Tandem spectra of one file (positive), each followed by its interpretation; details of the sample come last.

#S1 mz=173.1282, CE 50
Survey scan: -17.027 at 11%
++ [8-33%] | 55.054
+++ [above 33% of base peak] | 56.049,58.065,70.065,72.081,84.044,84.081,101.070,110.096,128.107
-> Losses from the precursor: CH3NO to 128.107. C8H17N2O2+; most likely C8H16N2O2 as [M+H]+. No structure assigned. (p = 0.84). Observed at 6.5 min.

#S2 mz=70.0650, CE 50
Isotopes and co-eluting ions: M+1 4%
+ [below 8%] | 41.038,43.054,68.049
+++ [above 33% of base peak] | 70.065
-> Losses from the precursor: HCN to 43.054. The ion is C4H8N+. (p = 0.99). Observed at 6.5 min.

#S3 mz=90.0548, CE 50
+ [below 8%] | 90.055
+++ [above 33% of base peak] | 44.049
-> Losses from the precursor: CH2O2 to 44.049. Tentatively Alanine, CC(N)C(=O)O (C3H7NO2, [M+H]+). (p = 0.51). Observed at 6.5 min.
Ranked candidates for C3H7NO2 [M+H]+: Alanine, CC(N)C(=O)O 0.51; Sarcosine, CNCC(=O)O 0.13; something else 0.36

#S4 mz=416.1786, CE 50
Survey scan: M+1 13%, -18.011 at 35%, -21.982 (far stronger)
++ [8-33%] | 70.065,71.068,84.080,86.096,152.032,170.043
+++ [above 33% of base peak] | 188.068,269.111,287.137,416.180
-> Losses from the precursor: C5H7NO3 to 287.137. Likely Glu-Val-Phe, CC(C)C(NC(=O)C(N)CCC(=O)O)C(=O)NC(Cc1ccccc1)C(=O)O or a close isomer (C19H27N3O6, [M+Na]+). (p = 0.78). Observed at 6.6 min.
Ranked candidates for C19H27N3O6 [M+Na]+: Glu-Val-Phe, CC(C)C(NC(=O)C(N)CCC(=O)O)C(=O)NC(Cc1ccccc1)C(=O)O 0.78; something else 0.22

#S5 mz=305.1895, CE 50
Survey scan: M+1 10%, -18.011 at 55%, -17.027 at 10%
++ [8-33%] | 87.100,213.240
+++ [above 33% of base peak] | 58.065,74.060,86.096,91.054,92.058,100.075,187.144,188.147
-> [M+H]+ of C13H25N3O5; a weak lead is Thr-Ile-Ala, CCC(C)C(NC(=O)C(N)C(C)O)C(=O)NC(C)C(=O)O or something close to it. The selected precursor is its M+1 isotope peak. (p = 0.56). Observed at 6.6 min.

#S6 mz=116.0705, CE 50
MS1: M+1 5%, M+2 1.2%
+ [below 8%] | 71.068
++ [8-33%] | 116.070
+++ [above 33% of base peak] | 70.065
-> Losses from the precursor: CH2O2 to 70.065. The ion is C5H10NO2+. Class: Carboxylic acids and derivatives. May be an in-source fragment. (p = 1.00). Observed at 6.6 min.

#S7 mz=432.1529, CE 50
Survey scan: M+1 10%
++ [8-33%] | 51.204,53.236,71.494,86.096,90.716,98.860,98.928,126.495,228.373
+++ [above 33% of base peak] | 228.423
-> The ion is C19H27KN3O6+. Another ion of the same compound would help confirm this. Some main peaks are unassigned, so the spectrum may be mixed. Observed at 6.6 min.

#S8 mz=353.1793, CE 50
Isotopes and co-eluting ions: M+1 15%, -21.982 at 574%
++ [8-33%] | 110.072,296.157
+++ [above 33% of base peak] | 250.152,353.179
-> C14H26N4NaO5+; most likely C14H26N4O5 as [M+Na]+. No structure assigned. This scan alone may not settle the call. (p = 0.92). Observed at 6.6 min.
Ranked candidates for C14H26N4O5 [M+Na]+: CC(C)C(N)C(=O)NCC(=O)NC(C(=O)NCC(=O)O)C(C)C (in silico) 0.11; CC(C)C(N)C(=O)NC(C(=O)NCC(=O)NCC(=O)O)C(C)C 0.07; CC(C)C(NC(=O)CN)C(=O)NC(C(=O)NCC(=O)O)C(C)C (in silico) 0.03; something else 0.79

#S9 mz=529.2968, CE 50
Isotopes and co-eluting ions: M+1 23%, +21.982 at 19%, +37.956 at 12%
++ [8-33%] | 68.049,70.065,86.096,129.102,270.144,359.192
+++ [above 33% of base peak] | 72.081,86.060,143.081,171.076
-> C23H41N6O8+; most likely C23H40N6O8 as [M+H]+. No structure assigned. Class: Carboxylic acids and derivatives. (p = 0.88). Observed at 6.6 min.

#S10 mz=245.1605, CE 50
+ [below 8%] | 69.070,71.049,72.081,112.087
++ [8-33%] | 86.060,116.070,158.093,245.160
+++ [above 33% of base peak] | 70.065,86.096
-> C10H21N4O3+; most likely C10H20N4O3 as [M+H]+. No structure assigned. This scan alone may not settle the call. (p = 0.89) The spectrum may be mixed. Observed at 6.6 min.

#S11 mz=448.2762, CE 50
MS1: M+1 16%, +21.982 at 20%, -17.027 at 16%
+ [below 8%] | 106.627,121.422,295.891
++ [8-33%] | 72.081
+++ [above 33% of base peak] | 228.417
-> Ion formula probably C19H38N5O7+. This scan alone may not settle the call. Some main peaks are unassigned, so the spectrum may be mixed. Observed at 6.6 min.

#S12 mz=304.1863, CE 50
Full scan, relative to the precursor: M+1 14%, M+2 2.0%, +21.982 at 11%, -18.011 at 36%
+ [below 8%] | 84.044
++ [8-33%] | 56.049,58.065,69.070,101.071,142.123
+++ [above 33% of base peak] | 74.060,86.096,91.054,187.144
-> [M+H]+ of C13H25N3O5; a weak lead is Thr-Ile-Ala, CCC(C)C(NC(=O)C(N)C(C)O)C(=O)NC(C)C(=O)O or something close to it. (p = 0.61). Observed at 6.6 min.
Ranked candidates for C13H25N3O5 [M+H]+: Thr-Ile-Ala, CCC(C)C(NC(=O)C(N)C(C)O)C(=O)NC(C)C(=O)O 0.61; Thr-Leu-Ala, CC(C)CC(NC(=O)C(N)C(C)O)C(=O)NC(C)C(=O)O 0.04; Thr-Ala-Ile, CCC(C)C(NC(=O)C(C)NC(=O)C(N)C(C)O)C(=O)O 0.03; something else 0.32

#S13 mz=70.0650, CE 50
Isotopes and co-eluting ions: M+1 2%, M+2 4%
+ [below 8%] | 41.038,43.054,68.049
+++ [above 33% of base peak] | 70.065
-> Losses from the precursor: HCN to 43.054. The ion is C4H8N+. May be an in-source fragment. (p = 0.99). Observed at 6.6 min.

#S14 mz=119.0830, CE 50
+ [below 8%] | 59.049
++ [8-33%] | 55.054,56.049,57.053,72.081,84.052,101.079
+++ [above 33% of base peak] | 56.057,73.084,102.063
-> By mass alone: 72.081 C4H10N+, 59.049 C3H7O+, 56.049 C3H6N+, 55.054 C4H7+. Formula: undetermined. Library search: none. The spectrum may be mixed. Observed at 6.6 min.

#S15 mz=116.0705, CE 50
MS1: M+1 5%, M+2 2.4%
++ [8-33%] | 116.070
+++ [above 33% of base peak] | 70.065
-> Losses from the precursor: CH2O2 to 70.065. The ion is C5H10NO2+. This scan alone may not settle the call. (p = 0.98). Observed at 6.6 min.
Ranked candidates for C5H9NO2 [M+H]+: Proline, O=C(O)C1CCCN1 0.23; something else 0.77

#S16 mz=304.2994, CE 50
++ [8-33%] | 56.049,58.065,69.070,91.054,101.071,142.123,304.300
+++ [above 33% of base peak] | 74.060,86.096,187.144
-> The ion is C21H38N+. Some main peaks are unassigned, so the spectrum may be mixed. The spectrum may be mixed. Observed at 6.6 min.

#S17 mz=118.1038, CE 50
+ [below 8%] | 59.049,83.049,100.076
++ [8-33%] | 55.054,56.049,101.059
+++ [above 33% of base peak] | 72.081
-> Formula: undetermined. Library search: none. The spectrum may be mixed. Observed at 6.7 min.

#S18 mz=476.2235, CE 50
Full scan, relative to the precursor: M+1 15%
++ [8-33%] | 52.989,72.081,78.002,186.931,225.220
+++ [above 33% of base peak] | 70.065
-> Ion formula probably C20H35N4O7S+. The selected precursor is its M+1 isotope peak. (p = 0.78). Observed at 6.7 min.

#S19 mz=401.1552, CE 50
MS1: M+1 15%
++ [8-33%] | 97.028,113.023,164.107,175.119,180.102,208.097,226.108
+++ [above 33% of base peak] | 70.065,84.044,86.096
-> Ion formula probably C17H25N2O9+. (p = 0.59). Observed at 6.7 min.

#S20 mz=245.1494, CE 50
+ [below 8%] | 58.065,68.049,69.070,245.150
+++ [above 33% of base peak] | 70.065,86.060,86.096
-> C11H21N2O4+; most likely C11H20N2O4 as [M+H]+. No structure assigned. (p = 0.86) The spectrum may be mixed. Observed at 6.7 min.

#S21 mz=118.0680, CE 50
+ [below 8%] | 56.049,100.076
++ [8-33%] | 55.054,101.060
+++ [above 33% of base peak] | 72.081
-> Ion formula probably C5H12NS+. (p = 0.61) The spectrum may be mixed. Observed at 6.7 min.

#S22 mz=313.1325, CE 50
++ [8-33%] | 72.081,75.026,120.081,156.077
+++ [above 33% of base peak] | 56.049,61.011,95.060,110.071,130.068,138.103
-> Ion formula probably C13H21N4O3S+. (p = 0.53). Observed at 6.7 min.

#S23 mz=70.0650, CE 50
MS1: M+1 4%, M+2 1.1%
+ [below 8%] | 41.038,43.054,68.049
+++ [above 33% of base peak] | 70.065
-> Losses from the precursor: HCN to 43.054. The ion is C4H8N+. (p = 0.99). Observed at 6.7 min.

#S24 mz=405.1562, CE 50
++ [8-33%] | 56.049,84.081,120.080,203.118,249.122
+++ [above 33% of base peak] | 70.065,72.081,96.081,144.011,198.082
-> Probably not a sample metabolite as such: iron adduct ion, FeC17H33O7+. (p = 0.51). Observed at 6.7 min.

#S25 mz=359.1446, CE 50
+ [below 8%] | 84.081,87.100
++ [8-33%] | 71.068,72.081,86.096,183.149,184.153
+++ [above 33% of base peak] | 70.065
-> Ion formula probably C15H23N2O8+. (p = 0.52) The spectrum may be mixed. Observed at 6.7 min.

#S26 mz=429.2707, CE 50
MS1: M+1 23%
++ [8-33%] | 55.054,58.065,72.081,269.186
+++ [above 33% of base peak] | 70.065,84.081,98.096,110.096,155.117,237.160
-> By mass alone: 155.117 C8H15N2O+, 110.096 C7H12N+, 98.096 C6H12N+, 84.081 C5H10N+, 72.081 C4H10N+, 70.065 C4H8N+, 58.065 C3H8N+, 55.054 C4H7+. Often a marker: 84.081 (lysine or pipecolate immonium), 70.065 (proline immonium); isomers are possible. Ranked ion formulas (unconfirmed): C20H37N4O6+ 0.14. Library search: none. Observed at 6.7 min.

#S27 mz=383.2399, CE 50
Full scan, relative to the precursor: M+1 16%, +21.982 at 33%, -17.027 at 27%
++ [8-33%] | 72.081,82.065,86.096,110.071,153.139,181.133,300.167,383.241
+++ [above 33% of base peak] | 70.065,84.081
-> C17H31N6O4+; most likely C17H30N6O4 as [M+H]+. No structure assigned. (p = 0.84). Observed at 6.7 min.

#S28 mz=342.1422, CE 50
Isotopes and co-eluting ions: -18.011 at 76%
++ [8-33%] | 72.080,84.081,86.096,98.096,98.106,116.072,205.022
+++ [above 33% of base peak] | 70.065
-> [M+K]+ of C13H25N3O5; a weak lead is Thr-Ile-Ala, CCC(C)C(NC(=O)C(N)C(C)O)C(=O)NC(C)C(=O)O or something close to it. Another ion of the same compound would help confirm this. (p = 0.53). Observed at 6.7 min.

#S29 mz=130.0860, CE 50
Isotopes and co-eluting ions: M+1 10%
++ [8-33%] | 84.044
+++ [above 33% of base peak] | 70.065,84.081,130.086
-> Losses from the precursor: CH2O2 to 84.081, C2H6O to 84.044, C2H4O2 to 70.065. C6H12NO2+; most likely C6H11NO2 as [M+H]+. No structure assigned. (p = 0.83). Observed at 6.7 min.

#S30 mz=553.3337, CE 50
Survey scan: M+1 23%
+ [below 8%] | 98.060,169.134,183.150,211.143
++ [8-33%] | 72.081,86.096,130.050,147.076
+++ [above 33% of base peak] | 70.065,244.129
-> [M+H]+ of C26H44N6O7; a weak lead is CC(C)CC(N)C(=O)N1CCCC1C(=O)NC(C(=O)N1CCCC1C(=O)NC(CCC(N)=O)C(=O)O)C(C)C or something close to it. (p = 0.53). Observed at 6.7 min.
Ranked candidates for C26H44N6O7 [M+H]+: CC(C)CC(N)C(=O)N1CCCC1C(=O)NC(C(=O)N1CCCC1C(=O)NC(CCC(N)=O)C(=O)O)C(C)C 0.53; something else 0.47

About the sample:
Species: Escherichia coli
Acquired on: Thermo Orbitrap Exploris 240
This injection: strain: clinical isolate; material: culture supernatant; dose: 4x MIC; time: 0 h
Dataset: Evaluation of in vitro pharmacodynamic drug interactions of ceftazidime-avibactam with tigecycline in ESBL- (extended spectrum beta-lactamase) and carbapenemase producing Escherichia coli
